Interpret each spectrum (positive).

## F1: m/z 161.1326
55.0550 [8][C4H7+] 79.0551 [6][C6H7+ loss of C6H10] 87.0445 [12] 91.0547 [40][C7H7+ loss of C5H10] 97.0654 [10] 101.0601 [29] 105.0702 [48][C8H9+ loss of C4H8] 107.0861 [6][C8H11+ loss of C4H6] 117.0705 [11][C9H9+ loss of C3H8] 117.9800 [8] 119.0859 [50][C9H11+ loss of C3H6] 125.0596 [8] 129.0544 [12] 133.0652 [50] 133.1014 [35][C10H13+ loss of C2H4] 143.0700 [6] 143.0858 [6] 161.1325 [100][C12H17+ precursor]
Composition C12H17+; not identified further. It comes off at 16.2 min.
Structure candidates for C12H18O [M+H-H2O]+, most likely first: Propofol, CC(C)c1cccc(C(C)C)c1O, p=0.34; p-Hydroxydiisopropylbenzene, CC(C)c1ccc(C(C)(C)O)cc1, p=0.04; not listed, p=0.62

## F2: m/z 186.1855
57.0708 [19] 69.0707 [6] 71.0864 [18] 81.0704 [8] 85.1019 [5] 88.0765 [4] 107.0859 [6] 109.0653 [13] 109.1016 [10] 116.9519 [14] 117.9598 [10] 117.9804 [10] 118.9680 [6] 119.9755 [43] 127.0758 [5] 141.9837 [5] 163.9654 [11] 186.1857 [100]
Likely formula C11H23NO ([M+H]+, ion C11H24NO+). It comes off at 15.7 min.

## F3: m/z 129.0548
55.0186 [8][C3H3O+ loss of C3H6O2] 55.0552 [63][C4H7+ loss of C2H2O3] 59.0501 [21][C3H7O+ loss of C3H2O2] 67.0551 [7][C5H7+ loss of CH2O3] 69.0707 [90] 71.0499 [33][C4H7O+ loss of C2H2O2] 73.0656 [10][C4H9O+ loss of C2O2] 83.0499 [21][C5H7O+ loss of CH2O2] 83.0862 [100] 87.0448 [4][C4H7O2+ loss of C2H2O] 93.0704 [7] 101.0602 [12][C5H9O2+ loss of CO] 111.0446 [25][C6H7O2+ loss of H2O] 111.0809 [32]
Likely formula C6H8O3 ([M+H]+, ion C6H9O3+). It comes off at 15.9 min.

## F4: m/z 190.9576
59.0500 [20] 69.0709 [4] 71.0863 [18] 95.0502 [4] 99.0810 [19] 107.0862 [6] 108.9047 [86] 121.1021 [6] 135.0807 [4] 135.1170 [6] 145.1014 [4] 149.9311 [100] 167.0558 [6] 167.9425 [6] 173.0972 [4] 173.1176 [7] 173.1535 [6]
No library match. No formula scored well. It comes off at 16.4 min.

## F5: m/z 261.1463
57.0708 [9][C4H9+] 67.0549 [7][C5H7+] 73.0329 [6] 79.0812 [5] 95.0862 [34][C7H11+] 109.1018 [9][C8H13+] 111.0057 [100][C3H4NaO3+] 123.0810 [7][C8H11O+] 123.1173 [7][C9H15+] 226.7819 [6] 240.8944 [6] 244.1347 [9]
Best ion formula, uncertain: C14H22NaO3+. It comes off at 16.2 min.
Structure candidates for C14H22O3 [M+Na]+, most likely first: CC12CCC3(OCCO3)C(C)(C)C1CCC2=O, p=0.11; not listed, p=0.89

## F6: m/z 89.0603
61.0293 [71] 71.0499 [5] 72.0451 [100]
Likely formula C4H8O2 ([M+H]+, ion C4H9O2+). Much of the strong signal is not assigned to this ion. It comes off at 15.9 min.

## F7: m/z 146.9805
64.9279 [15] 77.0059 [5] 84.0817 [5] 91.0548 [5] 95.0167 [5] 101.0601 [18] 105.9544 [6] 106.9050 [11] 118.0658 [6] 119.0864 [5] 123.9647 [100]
Likely inorganic or metal-containing ion. It comes off at 16.4 min.

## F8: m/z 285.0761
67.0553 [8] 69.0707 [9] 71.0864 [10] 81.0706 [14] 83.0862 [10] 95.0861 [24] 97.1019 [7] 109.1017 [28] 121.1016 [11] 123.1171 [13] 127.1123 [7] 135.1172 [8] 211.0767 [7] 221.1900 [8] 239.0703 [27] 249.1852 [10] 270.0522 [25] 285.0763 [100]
Best ion formula, uncertain: C16H13O5+. It comes off at 15.6 min.

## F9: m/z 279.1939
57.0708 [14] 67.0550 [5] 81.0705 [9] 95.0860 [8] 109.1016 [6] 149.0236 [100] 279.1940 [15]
Composition C17H27O3+; not identified further. It comes off at 15.6 min.

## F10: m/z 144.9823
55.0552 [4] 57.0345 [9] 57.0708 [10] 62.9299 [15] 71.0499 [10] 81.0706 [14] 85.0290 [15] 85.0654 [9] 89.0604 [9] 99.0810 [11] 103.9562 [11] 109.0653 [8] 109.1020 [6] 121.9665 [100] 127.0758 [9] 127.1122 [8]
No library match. No formula scored well. It comes off at 15.7 min.

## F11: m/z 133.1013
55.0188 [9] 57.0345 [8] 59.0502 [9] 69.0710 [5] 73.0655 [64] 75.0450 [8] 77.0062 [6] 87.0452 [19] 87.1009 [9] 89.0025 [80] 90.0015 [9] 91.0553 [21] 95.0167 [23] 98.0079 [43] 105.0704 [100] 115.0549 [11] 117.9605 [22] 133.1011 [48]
Composition C10H13+; not identified further. This scan alone may not settle the call. Much of the strong signal is not assigned to this ion. It comes off at 15.9 min.

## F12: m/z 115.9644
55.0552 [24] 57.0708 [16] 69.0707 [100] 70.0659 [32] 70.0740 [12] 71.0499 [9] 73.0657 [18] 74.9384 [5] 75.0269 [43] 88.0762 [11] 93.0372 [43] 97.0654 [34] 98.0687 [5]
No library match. No formula scored well. It comes off at 15.9 min.

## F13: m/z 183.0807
69.0706 [4] 81.0704 [4] 95.0861 [11] 105.0340 [100][C7H5O+ loss of C6H6] 109.1016 [9] 113.9641 [7] 123.0808 [6] 183.0806 [28][C13H11O+ precursor]
Tentatively Benzophenone, O=C(c1ccccc1)c1ccccc1 or a related isomer (C13H10O, [M+H]+). Class: Benzene and substituted derivatives. It comes off at 15.7 min.
Structure candidates for C13H10O [M+H]+, most likely first: Benzophenone, O=C(c1ccccc1)c1ccccc1, p=0.42; not listed, p=0.58

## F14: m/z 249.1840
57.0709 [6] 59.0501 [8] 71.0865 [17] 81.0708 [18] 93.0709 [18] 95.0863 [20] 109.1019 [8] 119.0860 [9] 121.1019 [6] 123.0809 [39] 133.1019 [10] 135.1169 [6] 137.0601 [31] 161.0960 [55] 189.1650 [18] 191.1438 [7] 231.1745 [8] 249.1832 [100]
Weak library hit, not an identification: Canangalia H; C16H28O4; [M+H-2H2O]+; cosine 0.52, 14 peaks. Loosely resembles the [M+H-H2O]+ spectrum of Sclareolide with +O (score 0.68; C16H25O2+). Candidate ion formulas, none certain: C16H25O2+ (97% of fragment height). Under C16H25O2+: main product ions: 231.1745 C16H23O+, 191.1438 C13H19O+, 189.1650 C14H21+, 161.0960 C11H13O+, 137.0601 C8H9O2+, 135.1169 C10H15+, 133.1019 C10H13+, 123.0809 C8H11O+, 121.1019 C9H13+, 119.0860 C9H11+, 109.1019 C8H13+, 95.0863 C7H11+, 93.0709 C7H9+, 81.0708 C6H9+, 71.0865 C5H11+, 59.0501 C3H7O+, 57.0709 C4H9+. Neutral losses: H2O to 231.1745. It comes off at 16.1 min.

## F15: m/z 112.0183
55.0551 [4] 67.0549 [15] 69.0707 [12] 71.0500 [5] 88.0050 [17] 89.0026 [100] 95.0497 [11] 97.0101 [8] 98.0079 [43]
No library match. No formula scored well. It comes off at 15.6 min.

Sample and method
Sample origin: Mus musculus
Instrument: Q-Exactive
Study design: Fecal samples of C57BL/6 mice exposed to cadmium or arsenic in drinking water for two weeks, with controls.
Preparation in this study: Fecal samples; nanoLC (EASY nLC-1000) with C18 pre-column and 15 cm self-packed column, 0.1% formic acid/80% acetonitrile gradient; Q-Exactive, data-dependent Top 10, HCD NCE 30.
Material: feces
Method: nanoLC Q-Exactive positive DDA
Medium: drinking water
Strain: C57BL/6
Time: 2 weeks exposure
Dataset: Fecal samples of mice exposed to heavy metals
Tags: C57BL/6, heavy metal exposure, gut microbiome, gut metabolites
